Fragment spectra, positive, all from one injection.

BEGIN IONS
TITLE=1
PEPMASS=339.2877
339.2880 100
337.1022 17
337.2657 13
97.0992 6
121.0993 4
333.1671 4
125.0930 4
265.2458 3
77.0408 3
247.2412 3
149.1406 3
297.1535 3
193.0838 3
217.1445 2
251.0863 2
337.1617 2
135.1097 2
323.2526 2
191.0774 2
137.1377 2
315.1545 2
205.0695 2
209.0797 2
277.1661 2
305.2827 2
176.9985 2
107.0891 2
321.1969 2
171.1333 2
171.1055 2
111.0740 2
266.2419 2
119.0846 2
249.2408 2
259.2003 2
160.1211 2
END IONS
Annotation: Ion formula probably C21H39O3+. A better scan would help confirm this. Eluted at 7.3 min.

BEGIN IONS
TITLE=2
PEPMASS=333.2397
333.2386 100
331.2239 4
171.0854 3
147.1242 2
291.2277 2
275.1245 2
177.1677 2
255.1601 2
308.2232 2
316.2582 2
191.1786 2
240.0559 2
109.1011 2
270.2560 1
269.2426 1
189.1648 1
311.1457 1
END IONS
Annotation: Ion formula probably C19H34NaO3+. This ion alone may not settle the call. Eluted at 7.4 min.

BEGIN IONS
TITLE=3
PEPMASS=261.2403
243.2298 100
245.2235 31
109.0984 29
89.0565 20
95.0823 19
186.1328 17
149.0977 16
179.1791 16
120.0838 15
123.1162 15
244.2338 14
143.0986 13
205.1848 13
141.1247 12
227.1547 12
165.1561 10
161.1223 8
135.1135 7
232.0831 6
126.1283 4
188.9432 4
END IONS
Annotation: Ion formula probably C15H33O3+. A better scan would help confirm this. Much of the strong signal is not assigned to this ion. Eluted at 7.4 min.

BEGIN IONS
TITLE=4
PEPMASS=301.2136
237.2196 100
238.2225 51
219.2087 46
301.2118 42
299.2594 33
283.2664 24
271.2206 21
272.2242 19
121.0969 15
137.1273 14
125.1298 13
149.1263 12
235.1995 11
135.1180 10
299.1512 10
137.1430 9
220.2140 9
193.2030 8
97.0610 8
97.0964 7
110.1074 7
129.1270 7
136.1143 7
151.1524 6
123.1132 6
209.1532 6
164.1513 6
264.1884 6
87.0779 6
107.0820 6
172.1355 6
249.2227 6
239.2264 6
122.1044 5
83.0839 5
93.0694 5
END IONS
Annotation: Ion formula probably C20H29O2+. A better scan would help confirm this. Much of the strong signal is not assigned to this ion. Eluted at 7.3 min.

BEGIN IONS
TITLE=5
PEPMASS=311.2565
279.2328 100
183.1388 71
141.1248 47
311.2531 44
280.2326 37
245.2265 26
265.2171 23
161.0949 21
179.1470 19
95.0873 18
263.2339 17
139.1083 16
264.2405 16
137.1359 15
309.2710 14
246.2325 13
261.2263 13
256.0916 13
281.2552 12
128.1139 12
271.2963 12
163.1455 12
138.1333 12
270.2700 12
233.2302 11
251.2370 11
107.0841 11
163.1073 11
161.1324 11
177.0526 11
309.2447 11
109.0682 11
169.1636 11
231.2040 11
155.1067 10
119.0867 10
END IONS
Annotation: Ion formula probably C19H35O3+. Eluted at 7.3 min.

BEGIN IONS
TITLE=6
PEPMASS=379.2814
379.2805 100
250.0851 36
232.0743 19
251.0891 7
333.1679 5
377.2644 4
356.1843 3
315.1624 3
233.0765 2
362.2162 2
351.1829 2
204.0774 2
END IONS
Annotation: Composition C21H40NaO4+; not identified further. This ion alone may not settle the call. Eluted at 7.3 min.

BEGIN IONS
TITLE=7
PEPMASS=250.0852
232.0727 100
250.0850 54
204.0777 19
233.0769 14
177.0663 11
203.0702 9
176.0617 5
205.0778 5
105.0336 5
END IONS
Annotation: Ion formula probably C16H12NO2+. A better scan would help confirm this. Eluted at 7.4 min.

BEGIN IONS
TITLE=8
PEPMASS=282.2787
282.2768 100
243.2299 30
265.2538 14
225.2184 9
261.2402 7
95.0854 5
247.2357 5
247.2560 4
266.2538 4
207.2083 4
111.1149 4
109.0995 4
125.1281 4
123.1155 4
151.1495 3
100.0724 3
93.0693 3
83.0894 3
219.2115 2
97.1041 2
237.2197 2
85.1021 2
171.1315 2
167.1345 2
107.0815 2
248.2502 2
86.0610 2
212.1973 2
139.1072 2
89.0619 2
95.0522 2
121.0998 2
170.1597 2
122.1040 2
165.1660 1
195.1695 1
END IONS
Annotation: Composition C18H36NO+; not identified further. Eluted at 7.3 min.

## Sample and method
Organism or sample type: Homo sapiens
Mass spectrometer: maXis
Preparation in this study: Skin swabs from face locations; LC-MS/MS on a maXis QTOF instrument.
Treatment: no cleanser (washout, water only)
Time: end of washout, week 4
Material: facial skin swab
Dataset: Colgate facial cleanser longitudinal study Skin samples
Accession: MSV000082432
